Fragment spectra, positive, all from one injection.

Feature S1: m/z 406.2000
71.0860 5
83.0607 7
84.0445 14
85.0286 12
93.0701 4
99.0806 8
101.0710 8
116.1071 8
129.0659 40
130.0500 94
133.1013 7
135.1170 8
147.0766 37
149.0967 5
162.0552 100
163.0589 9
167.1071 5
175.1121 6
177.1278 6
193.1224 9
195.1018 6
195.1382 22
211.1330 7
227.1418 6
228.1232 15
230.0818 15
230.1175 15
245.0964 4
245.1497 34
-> Fragments with one fitting formula: 149.0967 C10H13O+, 147.0766 C5H11N2O3+, 135.1170 C10H15+, 133.1013 C10H13+, 130.0500 C5H8NO3+, 129.0659 C5H9N2O2+, 116.1071 C6H14NO+, 101.0710 C4H9N2O+, 99.0806 C6H11O+, 85.0286 C4H5O2+, 84.0445 C4H6NO+, 83.0607 C4H7N2+, 71.0860 C5H11+. Ranked ion formulas (unconfirmed): C17H32N3O6S+ (score 0.10, explains 100%). RT = 2.0 min

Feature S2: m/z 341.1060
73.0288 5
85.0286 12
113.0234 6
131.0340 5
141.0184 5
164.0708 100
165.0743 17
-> Fragments with one fitting formula: 113.0234 C5H5O3+, 85.0286 C4H5O2+. RT = 1.9 min

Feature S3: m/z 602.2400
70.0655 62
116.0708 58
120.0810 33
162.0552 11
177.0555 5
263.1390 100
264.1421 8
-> Fragments with one fitting formula: 120.0810 C8H10N+, 116.0708 C5H10NO2+, 70.0655 C4H8N+. Often a marker: 120.0810 (phenylalanine immonium), 70.0655 (proline immonium); isomers are possible. RT = 2.0 min

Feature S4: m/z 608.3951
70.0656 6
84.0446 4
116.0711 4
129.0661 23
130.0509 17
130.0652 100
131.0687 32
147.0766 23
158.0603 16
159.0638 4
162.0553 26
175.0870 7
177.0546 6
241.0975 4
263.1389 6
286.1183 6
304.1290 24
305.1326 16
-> Fragments with one fitting formula: 147.0766 C5H11N2O3+, 130.0652 C9H8N+, 130.0509 C5H8NO3+, 129.0661 C5H9N2O2+, 70.0656 C4H8N+. Often a marker: 130.0652 (indole methylene); isomers are possible. RT = 2.0 min

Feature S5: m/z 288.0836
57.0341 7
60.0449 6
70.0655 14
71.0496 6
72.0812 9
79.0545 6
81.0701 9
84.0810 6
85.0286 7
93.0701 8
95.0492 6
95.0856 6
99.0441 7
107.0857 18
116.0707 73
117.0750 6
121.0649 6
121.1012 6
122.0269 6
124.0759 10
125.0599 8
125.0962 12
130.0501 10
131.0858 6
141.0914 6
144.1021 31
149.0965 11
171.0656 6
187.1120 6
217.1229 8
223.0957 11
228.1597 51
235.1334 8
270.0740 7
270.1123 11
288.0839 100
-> Fragments with one fitting formula: 149.0965 C10H13O+, 144.1021 C7H14NO2+, 141.0914 C8H13O2+, 131.0858 C10H11+, 130.0501 C5H8NO3+, 125.0962 C8H13O+, 125.0599 C7H9O2+, 124.0759 C7H10NO+, 121.1012 C9H13+, 121.0649 C8H9O+, 116.0707 C5H10NO2+, 107.0857 C8H11+, 95.0856 C7H11+, 95.0492 C6H7O+, 93.0701 C7H9+, 85.0286 C4H5O2+, 84.0810 C5H10N+, 81.0701 C6H9+, 79.0545 C6H7+, 72.0812 C4H10N+, 71.0496 C4H7O+, 70.0655 C4H8N+, 60.0449 C2H6NO+, 57.0341 C3H5O+. Often a marker: 70.0655 (proline immonium); isomers are possible. RT = 2.1 min

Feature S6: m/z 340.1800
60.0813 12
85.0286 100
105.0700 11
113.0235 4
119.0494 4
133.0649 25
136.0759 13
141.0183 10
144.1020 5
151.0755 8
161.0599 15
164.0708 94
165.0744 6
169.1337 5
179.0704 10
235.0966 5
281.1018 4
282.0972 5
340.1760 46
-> Fragments with one fitting formula: 136.0759 C8H10NO+, 105.0700 C8H9+, 85.0286 C4H5O2+, 60.0813 C3H10N+. Often a marker: 85.0286 (the acylcarnitine marker); isomers are possible. RT = 2.1 min

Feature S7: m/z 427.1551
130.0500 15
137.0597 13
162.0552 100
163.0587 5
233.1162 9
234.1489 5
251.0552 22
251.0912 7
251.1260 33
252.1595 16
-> Best ion formula, uncertain: C16H23N6O8+. A better scan would help confirm this. (p = 0.63). RT = 2.1 min.
Annotated peaks: m/z 130.0500 C5H8NO3+ | m/z 137.0597 C8H9O2+ | m/z 162.0552 C9H8NO2+ | m/z 251.0552 C12H11O6+ loss of C4H12N6O2 | m/z 251.1260 C10H15N6O2+ loss of C6H8O6
Structure candidates for C16H22N6O8 [M+H]+, most likely first: CC(O)C(NC(=O)N(C)c1ncnc2c1ncn2C1OC(CO)C(O)C1O)C(=O)O (27%) | something else (73%)

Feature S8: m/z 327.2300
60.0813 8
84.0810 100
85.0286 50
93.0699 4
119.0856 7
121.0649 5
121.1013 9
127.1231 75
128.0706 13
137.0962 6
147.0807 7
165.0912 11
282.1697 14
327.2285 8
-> Fragments with one fitting formula: 127.1231 C7H15N2+, 121.1013 C9H13+, 119.0856 C9H11+, 85.0286 C4H5O2+, 84.0810 C5H10N+, 60.0813 C3H10N+. Often a marker: 85.0286 (the acylcarnitine marker), 84.0810 (lysine or pipecolate immonium); isomers are possible. RT = 2.1 min

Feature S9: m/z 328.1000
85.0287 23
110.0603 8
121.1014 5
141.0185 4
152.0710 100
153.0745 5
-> Fragments with one fitting formula: 152.0710 C8H10NO2+, 110.0603 C6H8NO+, 85.0287 C4H5O2+. RT = 1.9 min

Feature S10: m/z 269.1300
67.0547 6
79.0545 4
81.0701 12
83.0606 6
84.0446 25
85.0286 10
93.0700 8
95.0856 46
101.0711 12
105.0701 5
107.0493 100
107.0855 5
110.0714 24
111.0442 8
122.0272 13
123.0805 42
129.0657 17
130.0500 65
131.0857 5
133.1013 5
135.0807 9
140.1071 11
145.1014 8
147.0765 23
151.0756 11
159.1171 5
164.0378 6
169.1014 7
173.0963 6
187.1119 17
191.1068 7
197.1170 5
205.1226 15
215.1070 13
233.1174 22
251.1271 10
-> Fragments with one fitting formula: 169.1014 C13H13+, 159.1171 C12H15+, 145.1014 C11H13+, 135.0807 C9H11O+, 131.0857 C10H11+, 129.0657 C5H9N2O2+, 107.0855 C8H11+, 107.0493 C7H7O+, 101.0711 C4H9N2O+, 95.0856 C7H11+, 93.0700 C7H9+, 85.0286 C4H5O2+, 84.0446 C4H6NO+, 83.0606 C4H7N2+, 81.0701 C6H9+, 67.0547 C5H7+. Often a marker: 84.0446 (glutamate or glutamine fragment); isomers are possible. RT = 2.2 min

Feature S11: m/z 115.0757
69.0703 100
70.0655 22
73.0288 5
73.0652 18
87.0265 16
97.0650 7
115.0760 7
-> Precursor loses C2H2O to 73.0652, CH2O2 to 69.0703. Fragments with one fitting formula: 97.0650 C6H9O+, 73.0652 C4H9O+, 73.0288 C3H5O2+, 70.0655 C4H8N+, 69.0703 C5H9+. Often a marker: 70.0655 (proline immonium); isomers are possible. RT = 1.8 min

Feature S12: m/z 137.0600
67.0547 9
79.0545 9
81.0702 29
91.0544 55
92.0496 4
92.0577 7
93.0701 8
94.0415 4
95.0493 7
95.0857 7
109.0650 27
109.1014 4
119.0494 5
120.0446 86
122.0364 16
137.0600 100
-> Likely formula C8H8O2 ([M+H]+, ion C8H9O2+). (p = 0.80). RT = 1.9 min.
Annotated peaks: m/z 67.0547 C5H7+ loss of C3H2O2 | m/z 79.0545 C6H7+ loss of C2H2O2 | m/z 81.0702 C6H9+ loss of C2O2 | m/z 91.0544 C7H7+ loss of CH2O2 | m/z 93.0701 C7H9+ loss of CO2 | m/z 95.0493 C6H7O+ loss of C2H2O | m/z 109.0650 C7H9O+ loss of CO | m/z 119.0494 C8H7O+ loss of H2O | m/z 122.0364 C7H6O2+• | m/z 137.0600 precursor
Structure candidates for C8H8O2 [M+H]+, most likely first: 4-ethylcyclohexa-3,5-diene-1,2-dione, CCC1=CC(=O)C(=O)C=C1 (5%) | 3-ethylcyclohexa-3,5-diene-1,2-dione, CCC1=CC=CC(=O)C1=O (5%) | 2,6-Dimethylbenzoquinone, CC1=CC(=O)C=C(C)C1=O (4%) | something else (86%)

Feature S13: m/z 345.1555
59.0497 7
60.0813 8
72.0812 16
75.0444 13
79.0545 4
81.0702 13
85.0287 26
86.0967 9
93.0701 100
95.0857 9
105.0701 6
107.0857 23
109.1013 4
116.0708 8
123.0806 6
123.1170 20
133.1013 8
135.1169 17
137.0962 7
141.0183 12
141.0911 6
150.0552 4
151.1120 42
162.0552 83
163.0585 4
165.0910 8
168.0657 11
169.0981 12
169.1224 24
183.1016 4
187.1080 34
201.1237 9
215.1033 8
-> Best ion formula, uncertain: C16H25O8+. (p = 0.83). RT = 2.0 min.
Annotated peaks: m/z 59.0497 C3H7O+ | m/z 75.0444 C3H7O2+ | m/z 79.0545 C6H7+ | m/z 81.0702 C6H9+ | m/z 85.0287 C4H5O2+ | m/z 93.0701 C7H9+ | m/z 95.0857 C7H11+ | m/z 105.0701 C8H9+ | m/z 107.0857 C8H11+ | m/z 109.1013 C8H13+ | m/z 123.0806 C8H11O+ | m/z 123.1170 C9H15+ | m/z 133.1013 C10H13+ | m/z 135.1169 C10H15+ | m/z 137.0962 C9H13O+ | m/z 141.0183 C6H5O4+ | m/z 141.0911 C8H13O2+ | m/z 151.1120 C10H15O+ loss of C6H10O7 | m/z 165.0910 C10H13O2+ loss of C6H12O6 | m/z 169.1224 C10H17O2+ loss of C6H8O6 | m/z 183.1016 C10H15O3+ loss of C6H10O5

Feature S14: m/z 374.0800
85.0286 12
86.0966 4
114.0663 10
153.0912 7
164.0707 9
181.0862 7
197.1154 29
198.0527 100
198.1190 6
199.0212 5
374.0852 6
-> Fragments with one fitting formula: 114.0663 C4H8N3O+, 85.0286 C4H5O2+. Ranked ion formulas (unconfirmed): C17H16N3O5S+ (score 0.34, explains 93%). RT = 2.2 min

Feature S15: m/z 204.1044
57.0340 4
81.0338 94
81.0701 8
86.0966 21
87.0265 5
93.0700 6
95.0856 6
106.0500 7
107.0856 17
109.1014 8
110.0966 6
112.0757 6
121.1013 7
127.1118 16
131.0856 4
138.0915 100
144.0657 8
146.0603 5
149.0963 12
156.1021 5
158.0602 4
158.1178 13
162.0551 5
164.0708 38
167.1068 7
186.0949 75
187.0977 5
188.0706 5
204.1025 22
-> Precursor loses H2O to 186.0949. Ranked ion formulas (unconfirmed): C9H18NO2S+ (score 0.68, explains 76%). The first would be C9H17NO2S as [M+H]+. Under C9H18NO2S+: main product ions: 186.0949 C9H16NOS+, 158.1178 C8H16NO2+, 156.1021 C8H14NO2+, 138.0915 C8H12NO+, 127.1118 C8H15O+, 121.1013 C9H13+, 112.0757 C6H10NO+, 110.0966 C7H12N+, 109.1014 C8H13+, 107.0856 C8H11+, 95.0856 C7H11+, 93.0700 C7H9+, 87.0265 C4H7S+, 86.0966 C5H12N+, 81.0701 C6H9+, 81.0338 C5H5O+, 57.0340 C3H5O+. RT = 1.9 min

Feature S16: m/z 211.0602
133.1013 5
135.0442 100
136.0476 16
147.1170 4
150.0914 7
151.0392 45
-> Likely formula C10H10O5 ([M+H]+, ion C10H11O5+). (p = 0.80). RT = 1.9 min.
Annotated peaks: m/z 135.0442 C8H7O2+ loss of C2H4O3 | m/z 151.0392 C8H7O3+ loss of C2H4O2

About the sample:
Organism: Homo sapiens
Mass spectrometer: Q Exactive
Sample metadata: material: urine; extract: methanol; method: C18 positive ESI, Q Exactive; clinical group: healthy
Title: Amerindians UrbanizationGradient
Tags: feces, urine, skin, urban
